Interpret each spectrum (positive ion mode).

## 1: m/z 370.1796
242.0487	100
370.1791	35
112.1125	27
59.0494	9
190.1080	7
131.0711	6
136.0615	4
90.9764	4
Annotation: Fragment formulas: 242.0487 C10H12NO4S+, 190.1080 C8H16NO4+, 136.0615 C4H10NO4+, 131.0711 C6H11O3+, 112.1125 C7H14N+, 59.0494 C3H7O+. [M+H]+ of C17H27N3O4S, probably Amisulpride, CCN1CCCC1CNC(=O)c1cc(S(=O)(=O)CC)c(N)cc1OC. Likely class: Benzene and substituted derivatives. Observed at 605 s.
Possible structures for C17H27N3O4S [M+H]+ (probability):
Amisulpride, CCN1CCCC1CNC(=O)c1cc(S(=O)(=O)CC)c(N)cc1OC 89%
none of these 11%

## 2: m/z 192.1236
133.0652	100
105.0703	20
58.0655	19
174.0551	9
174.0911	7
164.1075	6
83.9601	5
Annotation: Tentative composition C8H18NO4+. The call may need more than this one scan. Observed at 606 s.

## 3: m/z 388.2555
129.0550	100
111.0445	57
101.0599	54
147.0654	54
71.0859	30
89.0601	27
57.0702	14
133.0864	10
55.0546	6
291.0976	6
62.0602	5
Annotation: Reads as magnesium adduct ion (MgC18H38NO6+). Observed at 606 s.

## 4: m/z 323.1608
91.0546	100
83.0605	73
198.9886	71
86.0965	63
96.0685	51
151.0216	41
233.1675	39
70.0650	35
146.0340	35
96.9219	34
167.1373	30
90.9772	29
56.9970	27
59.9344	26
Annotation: C16H23N2O5+; most likely C16H22N2O5 as [M+H]+. No structure assigned. A better scan would help confirm this. Observed at 607 s.

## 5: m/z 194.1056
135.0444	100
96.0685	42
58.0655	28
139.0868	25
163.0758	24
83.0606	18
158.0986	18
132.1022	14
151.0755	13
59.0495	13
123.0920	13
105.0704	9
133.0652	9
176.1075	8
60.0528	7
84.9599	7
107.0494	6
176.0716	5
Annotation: Fragments with one fitting formula: 139.0868 C7H11N2O+, 123.0920 C7H11N2+, 83.0606 C4H7N2+, 59.0495 C3H7O+, 58.0655 C3H8N+. No formula scored well. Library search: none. Observed at 608 s.

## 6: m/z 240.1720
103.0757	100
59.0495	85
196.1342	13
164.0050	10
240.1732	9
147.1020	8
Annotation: Tentative composition C12H22N3O2+. A better scan would help confirm this. Observed at 610 s.

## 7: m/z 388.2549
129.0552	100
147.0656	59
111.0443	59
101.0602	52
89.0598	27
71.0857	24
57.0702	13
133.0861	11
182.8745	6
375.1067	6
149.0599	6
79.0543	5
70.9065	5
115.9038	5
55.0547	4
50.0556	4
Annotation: Reads as magnesium adduct ion (MgC18H38NO6+). Observed at 610 s.

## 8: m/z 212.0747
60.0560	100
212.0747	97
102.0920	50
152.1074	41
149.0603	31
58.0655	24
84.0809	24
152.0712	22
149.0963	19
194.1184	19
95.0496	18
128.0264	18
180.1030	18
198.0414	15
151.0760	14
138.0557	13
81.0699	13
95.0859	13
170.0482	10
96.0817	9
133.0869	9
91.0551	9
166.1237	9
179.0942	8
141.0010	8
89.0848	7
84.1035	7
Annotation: Fragments with one fitting formula: 152.1074 C9H14NO+, 152.0712 C8H10NO2+, 149.0963 C10H13O+, 84.0809 C5H10N+, 58.0655 C3H8N+. Commonly read as 84.0809 (lysine or pipecolate immonium), though other structures fit. No formula scored well. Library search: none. Observed at 610 s.

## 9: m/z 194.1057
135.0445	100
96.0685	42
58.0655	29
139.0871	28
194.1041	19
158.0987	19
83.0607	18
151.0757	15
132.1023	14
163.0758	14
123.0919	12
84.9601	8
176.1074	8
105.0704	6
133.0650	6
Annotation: Fragments with one fitting formula: 151.0757 C9H11O2+, 139.0871 C7H11N2O+, 123.0919 C7H11N2+, 83.0607 C4H7N2+, 58.0655 C3H8N+. No formula scored well. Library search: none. Observed at 611 s.

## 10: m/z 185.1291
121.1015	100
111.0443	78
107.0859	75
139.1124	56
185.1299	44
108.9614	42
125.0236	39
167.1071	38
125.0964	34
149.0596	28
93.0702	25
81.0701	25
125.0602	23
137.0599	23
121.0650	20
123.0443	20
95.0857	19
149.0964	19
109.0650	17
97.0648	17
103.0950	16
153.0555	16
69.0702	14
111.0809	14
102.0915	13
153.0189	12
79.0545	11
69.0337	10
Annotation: Tentative composition C9H17N2O2+. The call may need more than this one scan. Observed at 613 s.

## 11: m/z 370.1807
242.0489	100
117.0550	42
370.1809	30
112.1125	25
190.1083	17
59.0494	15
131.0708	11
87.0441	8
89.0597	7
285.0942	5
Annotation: Fragment formulas: 242.0489 C10H12NO4S+, 190.1083 C8H16NO4+, 117.0550 C5H9O3+, 112.1125 C7H14N+. [M+H]+ of C17H27N3O4S, probably Amisulpride, CCN1CCCC1CNC(=O)c1cc(S(=O)(=O)CC)c(N)cc1OC. Likely class: Benzene and substituted derivatives. Observed at 613 s.
Possible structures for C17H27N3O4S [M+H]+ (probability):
Amisulpride, CCN1CCCC1CNC(=O)c1cc(S(=O)(=O)CC)c(N)cc1OC 86%
none of these 14%

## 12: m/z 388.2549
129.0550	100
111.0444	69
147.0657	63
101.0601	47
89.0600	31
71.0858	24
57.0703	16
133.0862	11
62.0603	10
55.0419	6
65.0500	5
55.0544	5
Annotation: Reads as magnesium adduct ion (MgC18H38NO6+). Observed at 614 s.

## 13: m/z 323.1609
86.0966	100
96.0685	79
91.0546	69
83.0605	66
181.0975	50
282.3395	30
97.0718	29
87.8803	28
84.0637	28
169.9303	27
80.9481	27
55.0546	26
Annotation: C16H23N2O5+; most likely C16H22N2O5 as [M+H]+. No structure assigned. A better scan would help confirm this. Observed at 615 s.

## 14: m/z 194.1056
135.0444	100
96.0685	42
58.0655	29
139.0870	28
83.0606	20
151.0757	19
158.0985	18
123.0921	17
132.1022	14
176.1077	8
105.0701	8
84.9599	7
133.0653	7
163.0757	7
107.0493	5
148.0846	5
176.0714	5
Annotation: Fragments with one fitting formula: 139.0870 C7H11N2O+, 123.0921 C7H11N2+, 83.0606 C4H7N2+, 58.0655 C3H8N+. No formula scored well. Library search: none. Observed at 615 s.

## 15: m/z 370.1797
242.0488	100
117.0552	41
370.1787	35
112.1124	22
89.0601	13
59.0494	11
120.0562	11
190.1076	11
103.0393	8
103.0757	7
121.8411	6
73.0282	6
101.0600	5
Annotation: Fragments: 242.0488 C10H12NO4S+, 117.0552 C5H9O3+, 112.1124 C7H14N+, 59.0494 C3H7O+. [M+H]+ of C17H27N3O4S, probably Amisulpride, CCN1CCCC1CNC(=O)c1cc(S(=O)(=O)CC)c(N)cc1OC. Likely class: Benzene and substituted derivatives. Observed at 617 s.
Possible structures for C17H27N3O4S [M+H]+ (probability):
Amisulpride, CCN1CCCC1CNC(=O)c1cc(S(=O)(=O)CC)c(N)cc1OC 84%
none of these 16%

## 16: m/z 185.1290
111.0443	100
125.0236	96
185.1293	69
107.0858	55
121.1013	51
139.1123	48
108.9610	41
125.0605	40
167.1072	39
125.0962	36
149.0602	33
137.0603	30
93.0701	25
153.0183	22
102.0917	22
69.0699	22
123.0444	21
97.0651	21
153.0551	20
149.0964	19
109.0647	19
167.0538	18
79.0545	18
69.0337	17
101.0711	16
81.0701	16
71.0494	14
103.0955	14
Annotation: Tentative composition C9H17N2O2+. The call may need more than this one scan. Observed at 617 s.

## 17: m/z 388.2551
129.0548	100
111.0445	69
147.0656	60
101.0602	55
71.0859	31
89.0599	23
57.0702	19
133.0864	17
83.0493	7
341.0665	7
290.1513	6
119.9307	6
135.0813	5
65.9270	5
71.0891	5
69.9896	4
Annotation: Reads as magnesium adduct ion (MgC18H38NO6+). Observed at 618 s.

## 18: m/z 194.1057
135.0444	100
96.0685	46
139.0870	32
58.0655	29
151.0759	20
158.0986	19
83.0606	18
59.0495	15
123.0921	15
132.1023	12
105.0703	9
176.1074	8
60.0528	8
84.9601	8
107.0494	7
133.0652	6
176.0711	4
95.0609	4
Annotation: Fragments with one fitting formula: 151.0759 C9H11O2+, 139.0870 C7H11N2O+, 83.0606 C4H7N2+, 59.0495 C3H7O+, 58.0655 C3H8N+. No formula scored well. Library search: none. Observed at 619 s.

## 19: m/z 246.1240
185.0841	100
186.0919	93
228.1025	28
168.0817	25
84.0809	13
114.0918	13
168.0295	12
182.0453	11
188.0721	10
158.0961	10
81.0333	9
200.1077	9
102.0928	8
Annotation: Fragments with one fitting formula: 168.0817 C12H10N+, 114.0918 C6H12NO+, 84.0809 C5H10N+, 81.0333 C5H5O+. Tentative formulas, best first: C13H16N3O2+, score 0.30. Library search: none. Observed at 620 s.

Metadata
Instrument: Q Exactive
Study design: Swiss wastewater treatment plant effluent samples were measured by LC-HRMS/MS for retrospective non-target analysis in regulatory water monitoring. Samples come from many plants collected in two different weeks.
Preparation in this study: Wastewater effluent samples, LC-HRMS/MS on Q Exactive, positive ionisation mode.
Material: wastewater effluent
Method: positive mode LC-MS/MS Q Exactive
Data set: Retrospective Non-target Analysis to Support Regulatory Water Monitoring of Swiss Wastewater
